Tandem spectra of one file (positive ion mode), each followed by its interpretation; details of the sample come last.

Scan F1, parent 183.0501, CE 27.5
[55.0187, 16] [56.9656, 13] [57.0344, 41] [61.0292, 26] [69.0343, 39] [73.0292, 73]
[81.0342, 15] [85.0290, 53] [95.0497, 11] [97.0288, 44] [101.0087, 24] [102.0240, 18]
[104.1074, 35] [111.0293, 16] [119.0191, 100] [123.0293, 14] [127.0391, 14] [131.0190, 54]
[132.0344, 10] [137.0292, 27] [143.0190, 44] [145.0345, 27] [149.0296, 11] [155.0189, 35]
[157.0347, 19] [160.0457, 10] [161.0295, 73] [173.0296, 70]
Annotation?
Losses from the precursor: C2H4 to 155.0189, C2H4O2 to 123.0293. No confident formula. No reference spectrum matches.

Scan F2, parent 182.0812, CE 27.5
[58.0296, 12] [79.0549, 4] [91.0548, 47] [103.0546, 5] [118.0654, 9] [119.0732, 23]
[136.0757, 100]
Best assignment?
Tentatively O=C(O)C(Cc1ccccc1)NO (C9H11NO3, [M+H]+). Confidence 0.51.
Fragment ions: 136.0757: C8H10NO+ (CH2O2 lost); 119.0732: C8H9N+•; 118.0654: C8H8N+ (CH2O2 + H2O lost); 103.0546: C8H7+ (CH5NO3 lost); 91.0548: C7H7+ (C2H5NO3 lost); 58.0296: C2H4NO+
Candidates for C9H11NO3 [M+H]+, with the chance of each: 51% O=C(O)C(Cc1ccccc1)NO; 3% amino 2-hydroxy-3-phenylpropanoate, NOC(=O)C(O)Cc1ccccc1; 46% not listed

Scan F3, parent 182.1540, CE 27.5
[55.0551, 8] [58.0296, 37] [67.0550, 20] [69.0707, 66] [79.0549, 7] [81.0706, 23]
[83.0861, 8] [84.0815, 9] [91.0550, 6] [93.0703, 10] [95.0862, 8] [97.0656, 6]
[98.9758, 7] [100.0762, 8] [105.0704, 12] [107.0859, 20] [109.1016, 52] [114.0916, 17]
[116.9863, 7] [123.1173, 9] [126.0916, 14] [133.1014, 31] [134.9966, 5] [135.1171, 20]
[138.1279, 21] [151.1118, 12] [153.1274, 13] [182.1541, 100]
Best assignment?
Likely formula C11H19NO ([M+H]+, ion C11H20NO+). Confidence 0.84.
Fragment ions: 182.1541: C11H20NO+ precursor; 153.1274: C10H17O+ (CH3N lost); 151.1118: C10H15O+ (CH5N lost); 138.1279: C9H16N+ (C2H4O lost); 135.1171: C10H15+ (CH5NO lost); 133.1014: C10H13+ (CH7NO lost); 126.0916: C7H12NO+ (C4H8 lost); 123.1173: C9H15+ (C2H5NO lost); 114.0916: C6H12NO+ (C5H8 lost); 109.1016: C8H13+ (C3H7NO lost); 107.0859: C8H11+ (C3H9NO lost); 105.0704: C8H9+ (C3H11NO lost); 100.0762: C5H10NO+ (C6H10 lost); 97.0656: C6H9O+ (C5H11N lost); 95.0862: C7H11+ (C4H9NO lost); 93.0703: C7H9+ (C4H11NO lost); 91.0550: C7H7+ (C4H13NO lost); 84.0815: C5H10N+ (C6H10O lost); 83.0861: C6H11+ (C5H9NO lost); 81.0706: C6H9+; 79.0549: C6H7+; 69.0707: C5H9+; 67.0550: C5H7+; 58.0296: C2H4NO+; 55.0551: C4H7+

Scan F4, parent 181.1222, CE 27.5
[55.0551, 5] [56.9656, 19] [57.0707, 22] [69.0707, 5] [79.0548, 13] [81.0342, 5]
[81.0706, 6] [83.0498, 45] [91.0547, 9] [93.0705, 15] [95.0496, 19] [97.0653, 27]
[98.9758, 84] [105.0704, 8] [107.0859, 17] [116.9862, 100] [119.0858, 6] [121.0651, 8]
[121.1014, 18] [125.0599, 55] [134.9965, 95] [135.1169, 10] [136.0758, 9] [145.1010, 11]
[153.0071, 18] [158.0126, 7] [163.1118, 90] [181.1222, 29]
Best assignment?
Likely formula C11H16O2 ([M+H]+, ion C11H17O2+). Confidence 0.94.
Fragment ions: 181.1222: C11H17O2+ precursor; 163.1118: C11H15O+ (H2O lost); 145.1010: C11H13+ (2 H2O lost); 135.1169: C10H15+ (CH2O2 lost); 125.0599: C7H9O2+ (C4H8 lost); 121.1014: C9H13+ (C2H4O2 lost); 121.0651: C8H9O+ (C3H8O lost); 119.0858: C9H11+ (C2H6O2 lost); 107.0859: C8H11+ (C3H6O2 lost); 105.0704: C8H9+ (C3H8O2 lost); 97.0653: C6H9O+ (C5H8O lost); 95.0496: C6H7O+ (C5H10O lost); 93.0705: C7H9+ (C4H8O2 lost); 91.0547: C7H7+ (C4H10O2 lost); 83.0498: C5H7O+ (C6H10O lost); 81.0706: C6H9+; 81.0342: C5H5O+; 79.0548: C6H7+; 69.0707: C5H9+; 57.0707: C4H9+; 55.0551: C4H7+

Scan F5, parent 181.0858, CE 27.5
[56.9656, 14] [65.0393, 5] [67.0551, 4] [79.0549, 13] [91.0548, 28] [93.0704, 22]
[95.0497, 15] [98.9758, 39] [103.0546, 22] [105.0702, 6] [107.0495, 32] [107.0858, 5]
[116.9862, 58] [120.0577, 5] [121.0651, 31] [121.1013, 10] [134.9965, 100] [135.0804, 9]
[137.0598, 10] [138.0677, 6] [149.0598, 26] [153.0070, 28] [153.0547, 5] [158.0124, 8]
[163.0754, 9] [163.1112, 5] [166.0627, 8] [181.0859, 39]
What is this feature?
Ion formula C10H13O3+; adduct and structure open.

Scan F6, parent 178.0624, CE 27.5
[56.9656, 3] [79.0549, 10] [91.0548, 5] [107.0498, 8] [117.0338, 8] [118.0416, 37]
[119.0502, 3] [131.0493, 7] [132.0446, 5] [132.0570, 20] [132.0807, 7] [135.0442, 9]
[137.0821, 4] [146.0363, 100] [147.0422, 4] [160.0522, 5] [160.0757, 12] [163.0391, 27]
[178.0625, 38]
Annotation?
Reads as calcium adduct ion (CaC4H14N2O3+). Confidence 0.66.

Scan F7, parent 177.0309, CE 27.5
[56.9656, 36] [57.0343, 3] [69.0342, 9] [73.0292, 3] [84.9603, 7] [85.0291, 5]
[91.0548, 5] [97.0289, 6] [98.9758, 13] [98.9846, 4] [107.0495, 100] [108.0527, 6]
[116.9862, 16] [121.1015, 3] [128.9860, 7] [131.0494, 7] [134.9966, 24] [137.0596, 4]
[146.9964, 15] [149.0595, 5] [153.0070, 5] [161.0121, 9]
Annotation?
Reads as calcium adduct ion (CaC4H11NO4+). Confidence 0.69.

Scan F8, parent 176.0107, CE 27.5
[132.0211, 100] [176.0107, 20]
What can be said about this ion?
Losses from the precursor: CO2 to 132.0211. Candidate ion formulas, none certain: C6H7ClNO3+, score 0.28. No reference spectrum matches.

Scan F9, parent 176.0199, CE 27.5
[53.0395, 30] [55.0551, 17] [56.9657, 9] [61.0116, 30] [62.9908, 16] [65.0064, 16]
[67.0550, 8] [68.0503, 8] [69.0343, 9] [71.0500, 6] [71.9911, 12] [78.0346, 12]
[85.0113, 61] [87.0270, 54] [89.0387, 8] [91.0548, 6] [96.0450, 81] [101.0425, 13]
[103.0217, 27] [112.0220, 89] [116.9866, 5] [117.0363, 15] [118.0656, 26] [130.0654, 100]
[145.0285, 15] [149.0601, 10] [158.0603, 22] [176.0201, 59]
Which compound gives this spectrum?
Tentatively 1-Methylsulfinylbutenyl isothiocyante, C[S+]([O-])C=CCCN=C=S (C6H9NOS2, [M+H]+). Confidence 0.65.
Fragment ions: 176.0201: C6H10NOS2+ precursor; 117.0363: C5H9OS+ (CHNS lost); 112.0220: C5H6NS+ (CH4OS lost); 103.0217: C4H7OS+ (C2H3NS lost); 101.0425: C5H9S+ (CHNOS lost); 96.0450: C5H6NO+ (CH4S2 lost); 87.0270: C4H7S+ (C2H3NOS lost); 85.0113: C4H5S+ (C2H5NOS lost); 78.0346: C5H4N+ (CH6OS2 lost); 71.9911: C2H2NS+; 71.0500: C4H7O+; 69.0343: C4H5O+; 68.0503: C4H6N+; 67.0550: C5H7+; 65.0064: CH5OS+; 62.9908: CH3OS+; 61.0116: C2H5S+; 55.0551: C4H7+; 53.0395: C4H5+
Candidates for C6H9NOS2 [M+H]+, with the chance of each: 65% 1-Methylsulfinylbutenyl isothiocyante, C[S+]([O-])C=CCCN=C=S; 35% not listed

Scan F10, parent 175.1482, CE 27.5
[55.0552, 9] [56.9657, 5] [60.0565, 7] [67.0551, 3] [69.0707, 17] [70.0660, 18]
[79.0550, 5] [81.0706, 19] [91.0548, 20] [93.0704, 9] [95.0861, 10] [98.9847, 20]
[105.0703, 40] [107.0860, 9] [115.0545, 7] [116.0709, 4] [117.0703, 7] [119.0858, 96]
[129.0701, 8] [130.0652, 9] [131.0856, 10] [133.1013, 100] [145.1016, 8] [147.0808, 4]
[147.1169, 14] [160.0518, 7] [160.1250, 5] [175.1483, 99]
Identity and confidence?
Losses from the precursor: C2H4 to 147.1169, C3H6 to 133.1013, C4H8 to 119.0858. Low-mass fragments fit 147.1169 C11H15+, 145.1016 C11H13+, 133.1013 C10H13+, 131.0856 C10H11+, 119.0858 C9H11+, 117.0703 C9H9+, 107.0860 C8H11+, 105.0703 C8H9+, 95.0861 C7H11+, 93.0704 C7H9+, 91.0548 C7H7+. No confident formula. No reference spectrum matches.

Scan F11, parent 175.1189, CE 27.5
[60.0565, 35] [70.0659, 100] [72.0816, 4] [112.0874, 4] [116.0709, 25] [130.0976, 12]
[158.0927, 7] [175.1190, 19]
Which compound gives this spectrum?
Tentatively Arginine, NC(N)=NCCCC(N)C(=O)O (C6H14N4O2, [M+H]+). Confidence 0.69.
Fragment ions: 175.1190: C6H15N4O2+ precursor; 158.0927: C6H12N3O2+ (NH3 lost); 130.0976: C5H12N3O+ (CH3NO lost); 116.0709: C5H10NO2+ (CH5N3 lost); 112.0874: C5H10N3+ (CH5NO2 lost); 72.0816: C4H10N+; 70.0659: C4H8N+
Candidates for C6H14N4O2 [M+H]+, with the chance of each: 69% Arginine, NC(N)=NCCCC(N)C(=O)O; 31% not listed

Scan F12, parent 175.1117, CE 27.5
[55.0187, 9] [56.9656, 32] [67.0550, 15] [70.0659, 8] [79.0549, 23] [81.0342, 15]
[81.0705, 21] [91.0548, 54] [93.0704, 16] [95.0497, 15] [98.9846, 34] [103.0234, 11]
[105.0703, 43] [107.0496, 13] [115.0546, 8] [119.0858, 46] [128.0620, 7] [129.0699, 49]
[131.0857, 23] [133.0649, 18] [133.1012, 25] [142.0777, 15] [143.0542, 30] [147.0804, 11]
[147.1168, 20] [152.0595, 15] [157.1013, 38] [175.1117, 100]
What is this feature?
Losses from the precursor: H2O to 157.1013, CO to 147.1168, C2H2O to 133.1012, C2H6O to 129.0699. Low-mass fragments fit 157.1013 C12H13+, 147.1168 C11H15+, 147.0804 C10H11O+, 133.1012 C10H13+, 131.0857 C10H11+, 129.0699 C10H9+, 119.0858 C9H11+, 115.0546 C9H7+, 107.0496 C7H7O+, 105.0703 C8H9+, 95.0497 C6H7O+, 93.0704 C7H9+, 91.0548 C7H7+, 81.0705 C6H9+, 81.0342 C5H5O+, 79.0549 C6H7+. No confident formula. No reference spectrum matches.

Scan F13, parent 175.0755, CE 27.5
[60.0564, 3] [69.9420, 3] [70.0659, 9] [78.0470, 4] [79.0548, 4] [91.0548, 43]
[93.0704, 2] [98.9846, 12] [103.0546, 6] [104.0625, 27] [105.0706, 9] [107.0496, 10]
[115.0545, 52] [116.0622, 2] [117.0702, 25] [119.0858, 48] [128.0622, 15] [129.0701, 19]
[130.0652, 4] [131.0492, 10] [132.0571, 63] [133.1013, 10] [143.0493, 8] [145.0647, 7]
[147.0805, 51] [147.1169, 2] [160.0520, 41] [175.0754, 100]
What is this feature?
Losses from the precursor: CO to 147.0805, CH4O to 143.0493, CH2O2 to 129.0701, C2H4O2 to 115.0545. Low-mass fragments fit 147.0805 C10H11O+, 145.0647 C10H9O+, 130.0652 C9H8N+, 129.0701 C10H9+, 119.0858 C9H11+, 117.0702 C9H9+, 115.0545 C9H7+, 107.0496 C7H7O+, 105.0706 C8H9+, 103.0546 C8H7+, 91.0548 C7H7+, 79.0548 C6H7+. No confident formula. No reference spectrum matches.

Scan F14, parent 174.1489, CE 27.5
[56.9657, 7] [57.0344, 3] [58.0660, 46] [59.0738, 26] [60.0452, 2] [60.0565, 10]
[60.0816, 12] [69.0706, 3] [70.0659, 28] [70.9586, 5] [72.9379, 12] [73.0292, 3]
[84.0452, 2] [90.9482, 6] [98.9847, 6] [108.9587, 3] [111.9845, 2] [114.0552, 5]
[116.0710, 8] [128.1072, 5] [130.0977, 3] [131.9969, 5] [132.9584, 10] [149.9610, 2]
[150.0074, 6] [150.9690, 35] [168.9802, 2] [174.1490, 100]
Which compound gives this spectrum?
Likely formula C9H19NO2 ([M+H]+, ion C9H20NO2+). Confidence 0.78.
Fragment ions: 174.1490: C9H20NO2+ precursor; 128.1072: C7H14NO+ (C2H6O lost); 116.0710: C5H10NO2+ (C4H10 lost); 84.0452: C4H6NO+ (C5H14O lost); 73.0292: C3H5O2+; 70.0659: C4H8N+; 69.0706: C5H9+; 60.0816: C3H10N+; 60.0452: C2H6NO+; 58.0660: C3H8N+; 57.0344: C3H5O+

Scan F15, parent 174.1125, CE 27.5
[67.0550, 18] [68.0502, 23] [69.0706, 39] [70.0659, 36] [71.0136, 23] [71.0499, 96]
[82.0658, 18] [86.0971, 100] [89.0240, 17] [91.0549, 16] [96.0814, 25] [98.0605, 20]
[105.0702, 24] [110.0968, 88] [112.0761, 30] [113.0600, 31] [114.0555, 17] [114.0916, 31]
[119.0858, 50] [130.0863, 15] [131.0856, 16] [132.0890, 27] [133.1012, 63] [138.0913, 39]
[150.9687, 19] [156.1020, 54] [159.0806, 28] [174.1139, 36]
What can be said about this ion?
Likely formula C8H15NO3 ([M+H]+, ion C8H16NO3+). Confidence 0.82.
Fragment ions: 174.1139: C8H16NO3+ precursor; 156.1020: C8H14NO2+ (H2O lost); 138.0913: C8H12NO+ (2 H2O lost); 130.0863: C6H12NO2+ (C2H4O lost); 114.0916: C6H12NO+ (C2H4O2 lost); 114.0555: C5H8NO2+ (C3H8O lost); 113.0600: C6H9O2+ (C2H7NO lost); 112.0761: C6H10NO+ (C2H6O2 lost); 110.0968: C7H12N+ (CH2O2 + H2O lost); 98.0605: C5H8NO+ (C3H8O2 lost); 96.0814: C6H10N+ (C2H6O3 lost); 91.0549: C7H7+ (CH9NO3 lost); 89.0240: C3H5O3+ (C5H11N lost); 86.0971: C5H12N+ (C3H4O3 lost); 82.0658: C5H8N+ (C3H8O3 lost); 71.0499: C4H7O+; 71.0136: C3H3O2+; 70.0659: C4H8N+; 69.0706: C5H9+; 68.0502: C4H6N+; 67.0550: C5H7+

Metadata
Species named by the depositors: Taraxacum mongolicum
Mass spectrometer: Q Exactive
Data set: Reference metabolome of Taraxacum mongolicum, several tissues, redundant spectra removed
